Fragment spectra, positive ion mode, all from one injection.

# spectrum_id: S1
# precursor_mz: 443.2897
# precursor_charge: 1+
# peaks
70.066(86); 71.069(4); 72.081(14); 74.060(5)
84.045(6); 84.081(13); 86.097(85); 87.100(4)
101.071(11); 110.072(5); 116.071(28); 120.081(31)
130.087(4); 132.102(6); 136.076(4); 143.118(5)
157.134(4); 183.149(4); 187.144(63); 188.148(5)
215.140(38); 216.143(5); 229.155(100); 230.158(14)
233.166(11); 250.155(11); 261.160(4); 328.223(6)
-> Tentative formulas, best first: C26H39N2O4+ (86% of fragment height). By mass alone: 116.071 C5H10NO2+, 101.071 C4H9N2O+, 86.097 C5H12N+, 84.081 C5H10N+, 84.045 C4H6NO+, 74.060 C3H8NO+, 72.081 C4H10N+, 70.066 C4H8N+. Commonly read as 86.097 (leucine or isoleucine immonium), 70.066 (proline immonium), though other structures fit. tR 146 s.

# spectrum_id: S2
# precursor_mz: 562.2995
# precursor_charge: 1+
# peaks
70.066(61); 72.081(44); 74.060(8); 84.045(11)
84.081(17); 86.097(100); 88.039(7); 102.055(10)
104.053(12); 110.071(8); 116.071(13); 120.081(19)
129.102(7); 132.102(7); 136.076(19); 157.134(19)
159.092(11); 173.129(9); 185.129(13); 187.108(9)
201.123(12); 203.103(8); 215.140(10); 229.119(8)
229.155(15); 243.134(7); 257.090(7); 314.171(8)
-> By mass alone: 159.092 C10H11N2+, 157.134 C8H17N2O+, 116.071 C5H10NO2+, 110.071 C5H8N3+, 102.055 C4H8NO2+, 88.039 C3H6NO2+, 86.097 C5H12N+, 84.081 C5H10N+, 84.045 C4H6NO+, 74.060 C3H8NO+, 72.081 C4H10N+, 70.066 C4H8N+. Commonly read as 86.097 (leucine or isoleucine immonium), 84.081 (lysine or pipecolate immonium), 70.066 (proline immonium), though other structures fit. tR 146 s.

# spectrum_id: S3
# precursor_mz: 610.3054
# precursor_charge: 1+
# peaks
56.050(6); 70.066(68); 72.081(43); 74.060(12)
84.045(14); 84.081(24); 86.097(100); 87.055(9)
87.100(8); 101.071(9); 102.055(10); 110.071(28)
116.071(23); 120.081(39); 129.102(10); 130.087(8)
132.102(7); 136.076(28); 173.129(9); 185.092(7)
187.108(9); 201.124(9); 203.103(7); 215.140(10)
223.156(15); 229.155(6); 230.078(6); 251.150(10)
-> C26H45N5NaO10+; most likely C26H45N5O10 as [M+Na]+. No structure assigned. This ion alone may not settle the call. Estimated probability 0.71. tR 146 s.
Peak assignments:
m/z 56.050 C3H6N+
m/z 70.066 C4H8N+
m/z 72.081 C4H10N+
m/z 74.060 C3H8NO+
m/z 84.045 C4H6NO+
m/z 84.081 C5H10N+
m/z 86.097 C5H12N+
m/z 87.055 C3H7N2O+
m/z 101.071 C4H9N2O+
m/z 102.055 C4H8NO2+
m/z 110.071 C5H8N3+
m/z 116.071 C5H10NO2+
m/z 129.102 C6H13N2O+
m/z 130.087 C6H12NO2+
m/z 132.102 C6H14NO2+
m/z 136.076 C8H10NO+
m/z 173.129 C8H17N2O2+
m/z 185.092 C8H13N2O3+
m/z 187.108 C8H15N2O3+
m/z 203.103 C8H15N2O4+
m/z 223.156 C11H19N4O+
m/z 229.155 C11H21N2O3+

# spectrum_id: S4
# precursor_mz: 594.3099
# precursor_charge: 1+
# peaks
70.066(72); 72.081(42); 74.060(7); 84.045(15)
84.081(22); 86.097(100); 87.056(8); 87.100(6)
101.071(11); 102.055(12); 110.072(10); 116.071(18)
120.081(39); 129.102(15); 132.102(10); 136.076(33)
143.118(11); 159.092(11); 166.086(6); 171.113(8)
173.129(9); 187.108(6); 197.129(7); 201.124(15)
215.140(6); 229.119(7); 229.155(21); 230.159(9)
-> Tentative composition C27H48NO13+. The call may need more than this one scan. Estimated probability 0.55. tR 147 s.
Peak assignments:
m/z 166.086 C9H12NO2+

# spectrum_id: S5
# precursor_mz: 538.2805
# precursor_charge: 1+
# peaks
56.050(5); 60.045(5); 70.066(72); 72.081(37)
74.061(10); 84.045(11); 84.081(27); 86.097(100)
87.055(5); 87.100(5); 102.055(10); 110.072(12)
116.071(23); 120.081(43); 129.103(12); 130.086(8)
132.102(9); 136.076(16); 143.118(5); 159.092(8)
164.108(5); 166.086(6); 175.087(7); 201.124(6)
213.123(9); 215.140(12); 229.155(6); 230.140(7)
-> By mass alone: 159.092 C10H11N2+, 136.076 C8H10NO+, 129.103 C6H13N2O+, 116.071 C5H10NO2+, 102.055 C4H8NO2+, 87.055 C3H7N2O+, 86.097 C5H12N+, 84.081 C5H10N+, 84.045 C4H6NO+, 74.061 C3H8NO+, 72.081 C4H10N+, 70.066 C4H8N+. Commonly read as 136.076 (tyrosine immonium), 86.097 (leucine or isoleucine immonium), 84.081 (lysine or pipecolate immonium), though other structures fit. tR 147 s.

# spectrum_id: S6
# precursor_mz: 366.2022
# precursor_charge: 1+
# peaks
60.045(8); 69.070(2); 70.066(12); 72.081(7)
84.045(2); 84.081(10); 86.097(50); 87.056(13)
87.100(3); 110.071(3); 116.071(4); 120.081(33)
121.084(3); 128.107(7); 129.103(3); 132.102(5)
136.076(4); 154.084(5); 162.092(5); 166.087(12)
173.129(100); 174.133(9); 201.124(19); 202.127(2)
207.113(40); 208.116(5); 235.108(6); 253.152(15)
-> [M+H]+ of C18H27N3O5; a weak lead is Ser-Leu-Phe, CC(C)CC(NC(=O)C(N)CO)C(=O)NC(Cc1ccccc1)C(=O)O or something close to it. Class: Polypeptides. Estimated probability 0.52. tR 148 s.
Peak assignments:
m/z 60.045 C2H6NO+
m/z 70.066 C4H8N+
m/z 72.081 C4H10N+
m/z 84.081 C5H10N+
m/z 86.097 C5H12N+
m/z 87.056 C3H7N2O+
m/z 128.107 C7H14NO+
m/z 132.102 C6H14NO2+
m/z 162.092 C10H12NO+
m/z 166.087 C9H12NO2+
m/z 173.129 C8H17N2O2+
m/z 201.124 C9H17N2O3+
m/z 207.113 C11H15N2O2+
m/z 235.108 C12H15N2O3+
Possible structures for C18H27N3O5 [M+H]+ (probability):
Ser-Leu-Phe, CC(C)CC(NC(=O)C(N)CO)C(=O)NC(Cc1ccccc1)C(=O)O (0.26)
Ser-Ile-Phe, CCC(C)C(NC(=O)C(N)CO)C(=O)NC(Cc1ccccc1)C(=O)O (0.07)
none of these (0.67)

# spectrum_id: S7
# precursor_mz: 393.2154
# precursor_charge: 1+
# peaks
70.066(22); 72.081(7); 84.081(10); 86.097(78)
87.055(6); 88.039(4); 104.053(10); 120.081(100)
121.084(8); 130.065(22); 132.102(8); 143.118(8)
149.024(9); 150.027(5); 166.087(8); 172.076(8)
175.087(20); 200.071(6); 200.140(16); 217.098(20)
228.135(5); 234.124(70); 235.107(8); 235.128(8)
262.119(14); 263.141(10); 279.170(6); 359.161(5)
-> [M+H]+ of C19H28N4O5; a weak lead is Asn-Phe-Leu, CC(C)CC(NC(=O)C(Cc1ccccc1)NC(=O)C(N)CC(N)=O)C(=O)O or something close to it. Class: Polypeptides. Estimated probability 0.52. tR 148 s.
Peak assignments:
m/z 70.066 C4H8N+
m/z 72.081 C4H10N+
m/z 84.081 C5H10N+
m/z 86.097 C5H12N+
m/z 87.055 C3H7N2O+
m/z 88.039 C3H6NO2+
m/z 130.065 C9H8N+
m/z 132.102 C6H14NO2+
m/z 143.118 C7H15N2O+
m/z 149.024 C8H5O3+
m/z 166.087 C9H12NO2+
m/z 172.076 C11H10NO+
m/z 175.087 C10H11N2O+
m/z 200.071 C12H10NO2+
m/z 200.140 C9H18N3O2+
m/z 217.098 C12H13N2O2+
m/z 228.135 C10H18N3O3+
m/z 234.124 C12H16N3O2+
m/z 235.107 C12H15N2O3+
m/z 262.119 C13H16N3O3+
m/z 279.170 C15H23N2O3+
Possible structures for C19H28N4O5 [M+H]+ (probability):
Asn-Phe-Leu, CC(C)CC(NC(=O)C(Cc1ccccc1)NC(=O)C(N)CC(N)=O)C(=O)O (0.32)
Asn-Phe-Ile, CCC(C)C(NC(=O)C(Cc1ccccc1)NC(=O)C(N)CC(N)=O)C(=O)O (0.09)
none of these (0.59)

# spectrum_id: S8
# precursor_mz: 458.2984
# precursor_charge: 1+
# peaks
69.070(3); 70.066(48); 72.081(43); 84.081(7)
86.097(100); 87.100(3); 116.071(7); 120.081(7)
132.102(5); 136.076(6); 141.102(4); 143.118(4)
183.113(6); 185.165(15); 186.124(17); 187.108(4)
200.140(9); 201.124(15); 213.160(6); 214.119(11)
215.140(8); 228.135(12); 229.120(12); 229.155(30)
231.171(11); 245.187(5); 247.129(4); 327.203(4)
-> C21H40N5O6+; most likely C21H39N5O6 as [M+H]+. No structure assigned. Estimated probability 0.86. tR 148 s.
Peak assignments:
m/z 70.066 C4H8N+
m/z 72.081 C4H10N+
m/z 84.081 C5H10N+
m/z 86.097 C5H12N+
m/z 116.071 C5H10NO2+
m/z 132.102 C6H14NO2+
m/z 136.076 C8H10NO+
m/z 143.118 C7H15N2O+
m/z 183.113 C9H15N2O2+
m/z 185.165 C10H21N2O+
m/z 186.124 C8H16N3O2+
m/z 200.140 C9H18N3O2+
m/z 201.124 C9H17N2O3+
m/z 213.160 C11H21N2O2+
m/z 214.119 C9H16N3O3+
m/z 215.140 C10H19N2O3+
m/z 228.135 C10H18N3O3+
m/z 229.120 C10H17N2O4+
m/z 229.155 C11H21N2O3+
m/z 231.171 C11H23N2O3+
m/z 245.187 C12H25N2O3+
m/z 247.129 C10H19N2O5+
m/z 327.203 C15H27N4O4+

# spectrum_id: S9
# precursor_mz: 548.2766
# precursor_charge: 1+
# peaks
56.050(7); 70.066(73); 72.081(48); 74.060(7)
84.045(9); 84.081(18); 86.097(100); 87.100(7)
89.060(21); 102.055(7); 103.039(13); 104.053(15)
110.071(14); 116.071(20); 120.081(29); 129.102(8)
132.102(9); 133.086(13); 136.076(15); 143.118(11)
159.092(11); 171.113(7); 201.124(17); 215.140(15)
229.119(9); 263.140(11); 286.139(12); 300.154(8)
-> By mass alone: 159.092 C10H11N2+, 133.086 C6H13O3+, 116.071 C5H10NO2+, 103.039 C4H7O3+, 102.055 C4H8NO2+, 89.060 C4H9O2+, 86.097 C5H12N+, 84.081 C5H10N+, 84.045 C4H6NO+, 74.060 C3H8NO+, 72.081 C4H10N+, 70.066 C4H8N+, 56.050 C3H6N+. Commonly read as 89.060 (polyethylene glycol unit), 86.097 (leucine or isoleucine immonium), 84.081 (lysine or pipecolate immonium), though other structures fit. tR 148 s.

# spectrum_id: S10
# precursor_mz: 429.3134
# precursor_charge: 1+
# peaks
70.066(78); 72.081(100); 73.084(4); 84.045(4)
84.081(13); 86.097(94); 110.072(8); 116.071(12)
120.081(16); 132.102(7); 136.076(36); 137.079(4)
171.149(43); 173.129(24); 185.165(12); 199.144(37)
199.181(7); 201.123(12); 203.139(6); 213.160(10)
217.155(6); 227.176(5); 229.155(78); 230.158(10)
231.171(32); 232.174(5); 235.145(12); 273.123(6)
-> Tentative formulas, best first: C26H41N2O3+ (94% of fragment height). By mass alone: 116.071 C5H10NO2+, 86.097 C5H12N+, 84.081 C5H10N+, 72.081 C4H10N+, 70.066 C4H8N+. Commonly read as 86.097 (leucine or isoleucine immonium), 70.066 (proline immonium), though other structures fit. tR 149 s.

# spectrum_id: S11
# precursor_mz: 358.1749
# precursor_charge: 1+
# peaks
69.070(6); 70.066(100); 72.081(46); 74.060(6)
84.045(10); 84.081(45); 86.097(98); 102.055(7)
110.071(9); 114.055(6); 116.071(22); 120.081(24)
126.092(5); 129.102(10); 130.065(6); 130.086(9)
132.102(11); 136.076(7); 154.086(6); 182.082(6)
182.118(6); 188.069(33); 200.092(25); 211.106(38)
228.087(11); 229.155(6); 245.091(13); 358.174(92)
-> Tentative composition C17H25N3NaO4+. Estimated probability 0.64. tR 149 s.
Peak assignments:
m/z 69.070 C5H9+
m/z 70.066 C4H8N+
m/z 72.081 C4H10N+
m/z 74.060 C3H8NO+
m/z 84.045 C4H6NO+
m/z 84.081 C5H10N+
m/z 86.097 C5H12N+
m/z 102.055 C4H8NO2+
m/z 110.071 C5H8N3+
m/z 114.055 C5H8NO2+
m/z 116.071 C5H10NO2+
m/z 126.092 C7H12NO+
m/z 129.102 C6H13N2O+
m/z 130.065 C9H8N+
m/z 130.086 C6H12NO2+
m/z 132.102 C6H14NO2+
m/z 136.076 C8H10NO+
m/z 154.086 C8H12NO2+
m/z 182.082 C9H12NO3+
m/z 182.118 C10H16NO2+
m/z 188.069 C9H11NNaO2+
m/z 200.092 C9H14NO4+
m/z 211.106 C8H16N2NaO3+
m/z 228.087 C11H13N2NaO2+•
m/z 229.155 C11H21N2O3+
m/z 358.174 precursor

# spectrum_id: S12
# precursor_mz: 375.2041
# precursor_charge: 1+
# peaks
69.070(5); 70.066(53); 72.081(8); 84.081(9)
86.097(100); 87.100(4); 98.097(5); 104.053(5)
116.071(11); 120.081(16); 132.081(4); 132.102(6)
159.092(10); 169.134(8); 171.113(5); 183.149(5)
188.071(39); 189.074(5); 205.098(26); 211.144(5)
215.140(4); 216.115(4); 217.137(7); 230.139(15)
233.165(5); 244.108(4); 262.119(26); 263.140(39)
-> [M+H]+ of C19H26N4O4; a weak lead is CCC(C)C(N)C(=O)NCC(=O)NC(Cc1c[nH]c2ccccc12)C(=O)O or something close to it. Estimated probability 0.52. tR 149 s.
Peak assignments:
m/z 69.070 C5H9+
m/z 70.066 C4H8N+
m/z 72.081 C4H10N+
m/z 84.081 C5H10N+
m/z 86.097 C5H12N+
m/z 98.097 C6H12N+
m/z 116.071 C5H10NO2+
m/z 132.081 C9H10N+
m/z 132.102 C6H14NO2+
m/z 159.092 C10H11N2+
m/z 169.134 C9H17N2O+
m/z 171.113 C8H15N2O2+
m/z 183.149 C10H19N2O+
m/z 188.071 C11H10NO2+
m/z 205.098 C11H13N2O2+
m/z 211.144 C11H19N2O2+
m/z 230.139 C11H20NO4+
m/z 233.165 C14H21N2O+
m/z 244.108 C13H14N3O2+
m/z 262.119 C13H16N3O3+
m/z 263.140 C14H19N2O3+
Possible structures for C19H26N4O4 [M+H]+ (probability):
CCC(C)C(N)C(=O)NCC(=O)NC(Cc1c[nH]c2ccccc12)C(=O)O (0.28)
none of these (0.72)

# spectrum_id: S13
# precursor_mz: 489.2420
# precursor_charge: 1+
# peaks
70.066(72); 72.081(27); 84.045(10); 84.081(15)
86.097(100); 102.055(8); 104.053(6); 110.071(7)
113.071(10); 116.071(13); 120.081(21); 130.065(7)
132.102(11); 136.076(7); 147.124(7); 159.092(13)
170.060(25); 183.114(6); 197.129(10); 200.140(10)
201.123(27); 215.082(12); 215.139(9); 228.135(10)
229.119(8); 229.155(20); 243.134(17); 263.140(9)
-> Tentative formulas, best first: C26H37N2O5S+ (100% of fragment height). By mass alone: 159.092 C10H11N2+, 147.124 C5H15N4O+, 130.065 C9H8N+, 116.071 C5H10NO2+, 113.071 C5H9N2O+, 102.055 C4H8NO2+, 86.097 C5H12N+, 84.081 C5H10N+, 84.045 C4H6NO+, 72.081 C4H10N+, 70.066 C4H8N+. Commonly read as 86.097 (leucine or isoleucine immonium), 84.081 (lysine or pipecolate immonium), 70.066 (proline immonium), though other structures fit. tR 150 s.

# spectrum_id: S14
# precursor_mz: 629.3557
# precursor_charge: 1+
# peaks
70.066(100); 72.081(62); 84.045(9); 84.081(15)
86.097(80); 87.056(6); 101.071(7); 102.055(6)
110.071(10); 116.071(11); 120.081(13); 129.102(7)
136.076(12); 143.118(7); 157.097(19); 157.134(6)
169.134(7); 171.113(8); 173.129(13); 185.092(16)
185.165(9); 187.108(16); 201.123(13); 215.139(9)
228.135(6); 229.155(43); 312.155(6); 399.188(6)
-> By mass alone: 157.097 C7H13N2O2+, 116.071 C5H10NO2+, 102.055 C4H8NO2+, 101.071 C4H9N2O+, 87.056 C3H7N2O+, 86.097 C5H12N+, 84.081 C5H10N+, 84.045 C4H6NO+, 72.081 C4H10N+, 70.066 C4H8N+. Commonly read as 86.097 (leucine or isoleucine immonium), 84.081 (lysine or pipecolate immonium), 70.066 (proline immonium), though other structures fit. tR 150 s.

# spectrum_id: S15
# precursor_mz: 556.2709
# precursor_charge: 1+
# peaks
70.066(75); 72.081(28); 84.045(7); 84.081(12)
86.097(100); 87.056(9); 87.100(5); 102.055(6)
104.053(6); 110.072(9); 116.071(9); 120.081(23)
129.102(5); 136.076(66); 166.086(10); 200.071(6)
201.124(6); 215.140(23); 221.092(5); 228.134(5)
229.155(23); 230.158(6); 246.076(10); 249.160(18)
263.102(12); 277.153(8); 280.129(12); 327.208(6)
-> Tentative formulas, best first: C22H42N3O13+ (100% of fragment height). By mass alone: 116.071 C5H10NO2+, 102.055 C4H8NO2+, 87.056 C3H7N2O+, 86.097 C5H12N+, 84.081 C5H10N+, 84.045 C4H6NO+, 72.081 C4H10N+, 70.066 C4H8N+. Commonly read as 86.097 (leucine or isoleucine immonium), 70.066 (proline immonium), though other structures fit. tR 150 s.

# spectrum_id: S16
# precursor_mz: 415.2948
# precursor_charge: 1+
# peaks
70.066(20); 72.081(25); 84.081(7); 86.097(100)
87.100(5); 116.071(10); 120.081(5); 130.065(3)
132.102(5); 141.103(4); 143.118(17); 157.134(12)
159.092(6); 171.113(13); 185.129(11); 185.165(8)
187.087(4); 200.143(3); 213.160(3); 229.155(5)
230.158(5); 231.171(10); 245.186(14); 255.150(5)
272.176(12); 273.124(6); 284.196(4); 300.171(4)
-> Tentative formulas, best first: C25H39N2O3+ (97% of fragment height). By mass alone: 159.092 C10H11N2+, 157.134 C8H17N2O+, 116.071 C5H10NO2+, 86.097 C5H12N+, 84.081 C5H10N+, 72.081 C4H10N+, 70.066 C4H8N+. Commonly read as 86.097 (leucine or isoleucine immonium), 70.066 (proline immonium), though other structures fit. tR 150 s.

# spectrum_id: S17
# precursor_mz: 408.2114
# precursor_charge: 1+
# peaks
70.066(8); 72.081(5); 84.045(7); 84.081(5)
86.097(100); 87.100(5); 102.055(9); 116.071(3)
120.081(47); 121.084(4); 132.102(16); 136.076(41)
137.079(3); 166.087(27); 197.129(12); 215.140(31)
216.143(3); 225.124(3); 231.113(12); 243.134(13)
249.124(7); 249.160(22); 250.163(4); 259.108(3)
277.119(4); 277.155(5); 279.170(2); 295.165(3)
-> C20H30N3O6+; most likely C20H29N3O6 as [M+H]+. No structure assigned. Class: Polypeptides. Estimated probability 0.99. tR 150 s.
Peak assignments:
m/z 70.066 C4H8N+
m/z 72.081 C4H10N+
m/z 84.045 C4H6NO+
m/z 84.081 C5H10N+
m/z 86.097 C5H12N+
m/z 102.055 C4H8NO2+
m/z 132.102 C6H14NO2+
m/z 136.076 C8H10NO+
m/z 166.087 C9H12NO2+
m/z 197.129 C10H17N2O2+
m/z 215.140 C10H19N2O3+
m/z 231.113 C13H15N2O2+
m/z 243.134 C11H19N2O4+
m/z 249.124 C13H17N2O3+
m/z 249.160 C14H21N2O2+
m/z 277.119 C14H17N2O4+
m/z 277.155 C15H21N2O3+
Possible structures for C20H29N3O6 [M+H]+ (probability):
Glu-Leu-Phe, CC(C)CC(NC(=O)C(N)CCC(=O)O)C(=O)NC(Cc1ccccc1)C(=O)O (0.08)
Glu-Ile-Phe, CCC(C)C(NC(=O)C(N)CCC(=O)O)C(=O)NC(Cc1ccccc1)C(=O)O (0.03)
none of these (0.89)

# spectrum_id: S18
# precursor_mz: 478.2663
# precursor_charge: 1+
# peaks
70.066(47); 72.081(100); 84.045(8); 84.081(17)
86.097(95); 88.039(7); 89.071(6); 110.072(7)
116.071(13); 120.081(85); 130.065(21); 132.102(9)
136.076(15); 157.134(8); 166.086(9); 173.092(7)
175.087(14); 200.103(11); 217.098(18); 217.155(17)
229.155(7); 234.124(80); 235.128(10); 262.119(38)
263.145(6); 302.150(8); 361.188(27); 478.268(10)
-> C23H36N5O6+; most likely C23H35N5O6 as [M+H]+. No structure assigned. Class: Polypeptides. A better scan would help confirm this. Estimated probability 0.89. tR 150 s.
Peak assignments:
m/z 70.066 C4H8N+
m/z 72.081 C4H10N+
m/z 84.045 C4H6NO+
m/z 84.081 C5H10N+
m/z 86.097 C5H12N+
m/z 88.039 C3H6NO2+
m/z 89.071 C3H9N2O+
m/z 110.072 C5H8N3+
m/z 116.071 C5H10NO2+
m/z 130.065 C9H8N+
m/z 132.102 C6H14NO2+
m/z 136.076 C8H10NO+
m/z 157.134 C8H17N2O+
m/z 166.086 C9H12NO2+
m/z 173.092 C7H13N2O3+
m/z 175.087 C10H11N2O+
m/z 200.103 C8H14N3O3+
m/z 217.098 C12H13N2O2+
m/z 217.155 C10H21N2O3+
m/z 229.155 C11H21N2O3+
m/z 234.124 C12H16N3O2+
m/z 262.119 C13H16N3O3+
m/z 302.150 C16H20N3O3+
m/z 361.188 C18H25N4O4+
m/z 478.268 precursor
Possible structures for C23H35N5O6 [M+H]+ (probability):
CC(C)C(NC(=O)C(NC(=O)C(Cc1ccccc1)NC(=O)C(N)CC(N)=O)C(C)C)C(=O)O (in silico) (0.17)
none of these (0.83)

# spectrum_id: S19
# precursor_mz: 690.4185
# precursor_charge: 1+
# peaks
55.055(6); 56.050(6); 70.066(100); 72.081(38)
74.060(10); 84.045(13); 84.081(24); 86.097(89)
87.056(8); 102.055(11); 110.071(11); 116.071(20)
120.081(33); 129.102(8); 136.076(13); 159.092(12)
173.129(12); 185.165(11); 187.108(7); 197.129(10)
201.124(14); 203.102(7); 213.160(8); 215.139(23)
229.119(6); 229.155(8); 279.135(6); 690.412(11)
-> C32H57N7NaO8+; most likely C32H57N7O8 as [M+Na]+. No structure assigned. This ion alone may not settle the call. Estimated probability 0.86. tR 151 s.
Peak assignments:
m/z 55.055 C4H7+
m/z 56.050 C3H6N+
m/z 70.066 C4H8N+
m/z 72.081 C4H10N+
m/z 74.060 C3H8NO+
m/z 84.045 C4H6NO+
m/z 84.081 C5H10N+
m/z 86.097 C5H12N+
m/z 87.056 C3H7N2O+
m/z 102.055 C4H8NO2+
m/z 110.071 C5H8N3+
m/z 116.071 C5H10NO2+
m/z 129.102 C6H13N2O+
m/z 136.076 C8H10NO+
m/z 159.092 C10H11N2+
m/z 173.129 C8H17N2O2+
m/z 185.165 C10H21N2O+
m/z 187.108 C8H15N2O3+
m/z 197.129 C10H17N2O2+
m/z 201.124 C9H17N2O3+
m/z 213.160 C11H21N2O2+
m/z 215.139 C10H19N2O3+
m/z 690.412 precursor

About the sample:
Sample origin: Mus musculus
MS platform: Q Exactive
Strain: C57BL/6N
Material: feces
Method: C18 UHPLC, Q Exactive, positive mode
Title: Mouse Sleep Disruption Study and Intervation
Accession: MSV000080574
